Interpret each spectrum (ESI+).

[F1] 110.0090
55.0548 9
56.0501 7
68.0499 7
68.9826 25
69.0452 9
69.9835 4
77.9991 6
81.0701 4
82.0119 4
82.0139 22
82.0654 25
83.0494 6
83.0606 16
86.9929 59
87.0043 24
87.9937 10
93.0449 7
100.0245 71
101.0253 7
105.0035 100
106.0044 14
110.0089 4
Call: Reads as magnesium adduct ion (MgC3H4NO2+). It comes off at 109 s.

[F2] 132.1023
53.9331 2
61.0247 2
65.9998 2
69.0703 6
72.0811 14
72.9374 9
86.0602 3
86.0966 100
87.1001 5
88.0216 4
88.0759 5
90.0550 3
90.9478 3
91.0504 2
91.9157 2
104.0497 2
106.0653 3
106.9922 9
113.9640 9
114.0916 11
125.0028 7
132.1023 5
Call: [M+H]+ of C6H13NO2; a weak lead is Leucine, CC(C)CC(N)C(=O)O or something close to it. Likely class: Carboxylic acids and derivatives. It comes off at 117 s.
Candidates for C6H13NO2 [M+H]+, with the chance of each: Leucine, CC(C)CC(N)C(=O)O 0.58 | Isoleucine, CCC(C)C(N)C(=O)O 0.10 | something else 0.32
Fragment ions: 132.1023 C6H14NO2+ precursor | 114.0916 C6H12NO+ loss of H2O | 88.0759 C4H10NO+ loss of C2H4O | 86.0966 C5H12N+ loss of CH2O2 | 72.0811 C4H10N+ loss of C2H4O2 | 69.0703 C5H9+ loss of CH5NO2

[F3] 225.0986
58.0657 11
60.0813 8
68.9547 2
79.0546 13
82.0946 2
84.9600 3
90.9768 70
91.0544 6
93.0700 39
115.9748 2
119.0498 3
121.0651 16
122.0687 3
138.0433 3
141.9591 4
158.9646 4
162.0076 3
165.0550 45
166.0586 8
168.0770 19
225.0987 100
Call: Tentative composition C9H13N4O3+. It comes off at 120 s.

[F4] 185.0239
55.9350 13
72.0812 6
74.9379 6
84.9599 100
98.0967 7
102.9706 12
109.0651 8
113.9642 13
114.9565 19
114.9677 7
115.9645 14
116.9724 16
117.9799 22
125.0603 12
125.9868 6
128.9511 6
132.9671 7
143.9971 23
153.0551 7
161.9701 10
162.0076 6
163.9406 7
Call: Reads as inorganic or metal-containing ion. It comes off at 118 s.

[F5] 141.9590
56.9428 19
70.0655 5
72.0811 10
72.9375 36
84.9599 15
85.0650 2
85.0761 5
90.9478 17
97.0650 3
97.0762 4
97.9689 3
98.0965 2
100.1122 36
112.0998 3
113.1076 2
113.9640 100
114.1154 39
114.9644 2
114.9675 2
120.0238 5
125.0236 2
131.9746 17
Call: Reads as inorganic or metal-containing ion. It comes off at 117 s.

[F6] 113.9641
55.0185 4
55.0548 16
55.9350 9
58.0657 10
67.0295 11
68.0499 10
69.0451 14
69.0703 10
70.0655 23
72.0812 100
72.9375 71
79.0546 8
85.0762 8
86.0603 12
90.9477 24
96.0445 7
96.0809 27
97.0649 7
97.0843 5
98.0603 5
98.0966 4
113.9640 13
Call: Reads as iron adduct ion (FeC2H4NO+). This scan alone may not settle the call. It comes off at 115 s.

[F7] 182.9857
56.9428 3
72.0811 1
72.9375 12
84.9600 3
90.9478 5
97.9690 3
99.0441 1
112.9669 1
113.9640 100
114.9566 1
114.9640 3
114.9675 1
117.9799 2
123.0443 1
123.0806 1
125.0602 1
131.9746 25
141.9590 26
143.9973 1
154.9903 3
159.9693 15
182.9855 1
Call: Reads as inorganic or metal-containing ion. It comes off at 111 s.

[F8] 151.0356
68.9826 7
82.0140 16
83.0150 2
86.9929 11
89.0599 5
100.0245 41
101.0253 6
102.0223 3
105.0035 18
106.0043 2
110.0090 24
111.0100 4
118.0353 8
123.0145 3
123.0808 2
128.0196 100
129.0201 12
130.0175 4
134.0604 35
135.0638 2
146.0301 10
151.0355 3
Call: Reads as magnesium adduct ion (MgC5H7N2O2+). It comes off at 109 s.

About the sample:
Source: Homo sapiens
Acquired on: Q Exactive
Study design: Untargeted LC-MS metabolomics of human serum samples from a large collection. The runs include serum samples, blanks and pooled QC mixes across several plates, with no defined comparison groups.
Material: serum
Data set: U19 T1000 Serum Untargeted Metabolomics
MassIVE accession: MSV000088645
